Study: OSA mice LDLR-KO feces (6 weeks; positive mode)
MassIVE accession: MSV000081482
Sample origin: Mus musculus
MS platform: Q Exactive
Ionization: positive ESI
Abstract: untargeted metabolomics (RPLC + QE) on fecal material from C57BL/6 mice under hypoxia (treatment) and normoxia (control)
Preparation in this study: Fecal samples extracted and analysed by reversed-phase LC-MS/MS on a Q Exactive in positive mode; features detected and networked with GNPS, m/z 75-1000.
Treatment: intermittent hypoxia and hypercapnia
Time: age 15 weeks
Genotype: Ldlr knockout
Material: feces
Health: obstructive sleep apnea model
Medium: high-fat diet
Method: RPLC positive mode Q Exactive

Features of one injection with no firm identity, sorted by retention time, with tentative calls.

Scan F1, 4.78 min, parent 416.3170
> 81.070 17 <C6H9+>
> 93.070 10 <C7H9+>
> 95.085 21 <C7H11+>
> 107.086 13 <C8H11+>
> 109.101 20 <C8H13+>
> 119.086 10 <C9H11+>
> 121.101 19 <C9H13+>
> 133.101 11 <C10H13+>
> 135.117 41 <C10H15+>
> 147.117 25 <C11H15+>
> 149.132 13 <C11H17+>
> 161.132 26 <C12H17+>
> 175.148 15 <C13H19+>
> 201.164 11 <C15H21+>
> 215.180 10 <C16H23+>
> 339.267 15 <C24H35O+>
> 357.279 100 <C24H37O2+>
> 358.282 34
The ion is C26H42NO3+. Class: Steroids and steroid derivatives. A better scan would help confirm this. (p = 0.92)

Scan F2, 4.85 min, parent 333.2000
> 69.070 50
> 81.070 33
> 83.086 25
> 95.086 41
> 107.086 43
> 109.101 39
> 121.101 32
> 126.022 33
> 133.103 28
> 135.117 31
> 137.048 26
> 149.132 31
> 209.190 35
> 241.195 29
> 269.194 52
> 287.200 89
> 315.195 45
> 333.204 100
Fragments with one fitting formula: 149.132 C11H17+, 135.117 C10H15+, 121.101 C9H13+, 109.101 C8H13+, 107.086 C8H11+, 95.086 C7H11+, 83.086 C6H11+, 81.070 C6H9+, 69.070 C5H9+.

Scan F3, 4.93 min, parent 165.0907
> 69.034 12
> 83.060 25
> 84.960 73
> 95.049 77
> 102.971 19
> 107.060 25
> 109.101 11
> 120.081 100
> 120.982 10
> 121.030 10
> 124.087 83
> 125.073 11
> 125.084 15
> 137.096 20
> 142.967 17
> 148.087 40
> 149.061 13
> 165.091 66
Mass differences fit CO to 137.096. Fragments with one fitting formula: 120.081 C8H10N+, 109.101 C8H13+, 107.060 C6H7N2+.

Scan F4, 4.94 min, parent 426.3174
> 81.070 19 <C6H9+>
> 95.085 23 <C7H11+>
> 107.085 17 <C8H11+>
> 109.102 14 <C8H13+>
> 121.103 13
> 126.022 24
> 145.103 14
> 147.117 15 <C11H15+>
> 149.096 65 <C10H13O+>
> 159.117 15 <C12H15+>
> 161.133 16 <C12H17+>
> 165.091 25 <C10H13O2+>
> 213.168 14
> 285.241 23 <C17H33O3+>
> 355.263 100 <C24H35O2+>
> 356.267 35
> 373.274 85 <C24H37O3+>
> 374.277 34
[M+NH4]+ of C24H40O5; a weak lead is cholic acid, CC(CCC(=O)O)C1CCC2C3C(O)CC4CC(O)CCC4(C)C3CC(O)C12C or something close to it. Class: Steroids and steroid derivatives. (p = 0.58)

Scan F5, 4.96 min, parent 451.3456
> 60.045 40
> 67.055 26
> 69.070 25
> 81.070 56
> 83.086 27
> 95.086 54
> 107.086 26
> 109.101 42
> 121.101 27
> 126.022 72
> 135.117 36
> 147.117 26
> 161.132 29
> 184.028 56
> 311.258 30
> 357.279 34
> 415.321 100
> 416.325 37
Fragments with one fitting formula: 161.132 C12H17+, 147.117 C11H15+, 135.117 C10H15+, 121.101 C9H13+, 109.101 C8H13+, 107.086 C8H11+, 95.086 C7H11+, 83.086 C6H11+, 81.070 C6H9+, 69.070 C5H9+, 67.055 C5H7+, 60.045 C2H6NO+.

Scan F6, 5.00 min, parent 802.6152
> 135.117 5 <C10H15+>
> 149.132 3
> 161.132 3
> 175.148 4
> 189.164 4
> 195.138 5 <C12H19O2+>
> 215.179 6 <C16H23+>
> 221.153 5 <C14H21O2+>
> 229.195 3
> 243.210 4
> 247.169 4
> 321.257 4
> 339.268 12 <C24H35O+>
> 340.271 3
> 357.278 100 <C24H37O2+>
> 358.282 28
> 375.289 7 <C24H39O3+>
> 410.326 5 <C24H44NO4+>
Ion formula probably C48H84NO8+. This ion alone may not settle the call. (p = 0.85)

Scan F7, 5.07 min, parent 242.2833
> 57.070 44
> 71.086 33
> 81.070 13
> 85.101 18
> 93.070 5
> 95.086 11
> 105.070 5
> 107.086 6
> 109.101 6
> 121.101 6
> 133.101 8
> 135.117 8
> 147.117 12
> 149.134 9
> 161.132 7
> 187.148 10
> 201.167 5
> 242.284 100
Ion formula probably C16H36N+. A better scan would help confirm this.

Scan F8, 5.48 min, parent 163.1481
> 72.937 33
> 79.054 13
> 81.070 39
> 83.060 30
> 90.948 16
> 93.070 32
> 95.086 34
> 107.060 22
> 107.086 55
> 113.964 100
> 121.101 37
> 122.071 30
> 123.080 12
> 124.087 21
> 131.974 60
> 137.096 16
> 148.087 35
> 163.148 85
The ion is C12H19+. This ion alone may not settle the call. Some main peaks are unassigned, so the spectrum may be mixed.

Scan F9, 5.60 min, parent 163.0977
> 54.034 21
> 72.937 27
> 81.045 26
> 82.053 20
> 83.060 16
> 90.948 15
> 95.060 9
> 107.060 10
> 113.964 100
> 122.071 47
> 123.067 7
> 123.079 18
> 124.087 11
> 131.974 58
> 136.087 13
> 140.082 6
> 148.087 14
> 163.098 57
Ion formula probably C8H11N4+.

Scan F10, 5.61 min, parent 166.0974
> 59.061 14 <C2H7N2+>
> 83.060 26 <C4H7N2+>
> 85.076 7 <C4H9N2+>
> 97.076 9 <C5H9N2+>
> 98.071 7 <C4H8N3+>
> 107.060 11 <C6H7N2+>
> 109.076 25 <C6H9N2+>
> 111.092 11 <C6H11N2+>
> 115.964 11
> 120.081 18
> 122.071 13 <C6H8N3+>
> 123.092 7 <C7H11N2+>
> 124.087 92 <C6H10N3+>
> 125.082 100
> 126.103 8
> 148.087 15 <C8H10N3+>
> 150.103 19
> 166.097 35 <C8H12N3O+ precursor>
Ion C8H12N3O+, likely [M+H]+ of C8H11N3O; structure open. A better scan would help confirm this. (p = 0.83).
Structure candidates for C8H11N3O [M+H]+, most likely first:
  0.08 N-(2,5-dimethylpyrimidin-4-yl)acetamide, CC(=O)Nc1nc(C)ncc1C (in silico)
  0.04 CC(=O)Nc1cnc(C)nc1C (in silico)
  0.03 CC(=O)Nc1nc(C)cnc1C (in silico)
  0.85 not listed

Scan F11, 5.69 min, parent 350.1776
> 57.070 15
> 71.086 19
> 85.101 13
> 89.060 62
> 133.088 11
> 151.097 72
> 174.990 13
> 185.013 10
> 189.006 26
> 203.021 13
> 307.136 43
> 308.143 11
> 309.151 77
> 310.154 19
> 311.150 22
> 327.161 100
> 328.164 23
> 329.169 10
Fragments with one fitting formula: 89.060 C4H9O2+, 85.101 C6H13+, 71.086 C5H11+, 57.070 C4H9+.

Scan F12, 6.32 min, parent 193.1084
> 59.061 31 <C2H7N2+>
> 70.065 32 <C4H8N+>
> 83.060 44 <C4H7N2+>
> 85.076 33 <C4H9N2+>
> 97.076 35 <C5H9N2+>
> 109.076 54 <C6H9N2+>
> 110.071 100 <C5H8N3+>
> 111.092 75 <C6H11N2+>
> 112.087 77 <C5H10N3+>
> 124.087 37 <C6H10N3+>
> 134.071 35 <C7H8N3+>
> 136.087 91 <C7H10N3+>
> 149.084 36
> 150.105 50
> 151.098 96 <C7H11N4+>
> 152.120 33
> 153.113 50
> 177.114 60
Ion formula probably C9H13N4O+. The call may need more than this one scan. (p = 0.77)

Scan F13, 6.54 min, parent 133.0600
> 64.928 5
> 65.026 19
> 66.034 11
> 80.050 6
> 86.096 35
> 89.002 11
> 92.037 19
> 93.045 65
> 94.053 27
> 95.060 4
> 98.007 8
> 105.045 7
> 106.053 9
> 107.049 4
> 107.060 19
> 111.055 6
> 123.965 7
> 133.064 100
Fragments with one fitting formula: 95.060 C5H7N2+, 80.050 C5H6N+, 66.034 C4H4N+.

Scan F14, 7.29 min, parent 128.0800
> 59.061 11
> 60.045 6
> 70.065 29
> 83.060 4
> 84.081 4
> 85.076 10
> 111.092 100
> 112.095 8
Ion formula probably C5H10N3O+. Some main peaks are unassigned, so the spectrum may be mixed.

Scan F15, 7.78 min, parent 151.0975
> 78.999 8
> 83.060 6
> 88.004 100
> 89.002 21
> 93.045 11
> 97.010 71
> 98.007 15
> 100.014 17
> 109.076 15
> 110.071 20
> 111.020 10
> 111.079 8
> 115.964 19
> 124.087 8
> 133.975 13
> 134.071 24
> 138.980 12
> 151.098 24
The ion is C7H11N4+. A better scan would help confirm this. Some main peaks are unassigned, so the spectrum may be mixed.

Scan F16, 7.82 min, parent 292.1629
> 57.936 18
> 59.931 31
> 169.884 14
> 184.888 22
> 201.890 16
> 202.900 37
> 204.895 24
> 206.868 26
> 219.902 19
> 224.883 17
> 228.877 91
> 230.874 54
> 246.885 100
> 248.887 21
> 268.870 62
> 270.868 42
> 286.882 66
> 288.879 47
Likely inorganic or metal-containing ion. (p = 0.80)

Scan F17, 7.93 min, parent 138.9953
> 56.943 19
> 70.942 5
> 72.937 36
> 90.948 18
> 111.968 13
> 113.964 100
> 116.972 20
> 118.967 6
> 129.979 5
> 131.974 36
Likely inorganic or metal-containing ion. (p = 0.80)

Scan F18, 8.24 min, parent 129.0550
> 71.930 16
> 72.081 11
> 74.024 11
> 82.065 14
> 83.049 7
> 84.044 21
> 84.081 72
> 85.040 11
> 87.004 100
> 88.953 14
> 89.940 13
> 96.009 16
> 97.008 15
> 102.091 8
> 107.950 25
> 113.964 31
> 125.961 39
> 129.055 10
Fragments with one fitting formula: 85.040 C3H5N2O+, 84.044 C4H6NO+, 74.024 C2H4NO2+.

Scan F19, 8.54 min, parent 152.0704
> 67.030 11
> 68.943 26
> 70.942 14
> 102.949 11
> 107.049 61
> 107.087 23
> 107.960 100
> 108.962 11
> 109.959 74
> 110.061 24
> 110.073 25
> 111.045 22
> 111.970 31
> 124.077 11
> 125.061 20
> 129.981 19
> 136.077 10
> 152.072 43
Ion C8H10NO2+, likely [M+H]+ of C8H9NO2; structure open. Some main peaks are unassigned, so the spectrum may be mixed.

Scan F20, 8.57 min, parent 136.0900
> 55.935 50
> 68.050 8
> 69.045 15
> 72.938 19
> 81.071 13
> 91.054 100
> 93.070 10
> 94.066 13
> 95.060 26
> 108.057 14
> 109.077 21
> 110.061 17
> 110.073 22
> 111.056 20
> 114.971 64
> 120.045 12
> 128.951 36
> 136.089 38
Fragments with one fitting formula: 109.077 C6H9N2+, 93.070 C7H9+, 91.054 C7H7+, 81.071 C6H9+.

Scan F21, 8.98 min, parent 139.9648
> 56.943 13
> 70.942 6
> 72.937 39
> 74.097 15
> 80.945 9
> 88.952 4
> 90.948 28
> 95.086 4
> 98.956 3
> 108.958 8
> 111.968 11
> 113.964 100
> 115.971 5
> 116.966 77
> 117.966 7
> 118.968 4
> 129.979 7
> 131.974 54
Likely inorganic or metal-containing ion. (p = 0.80)
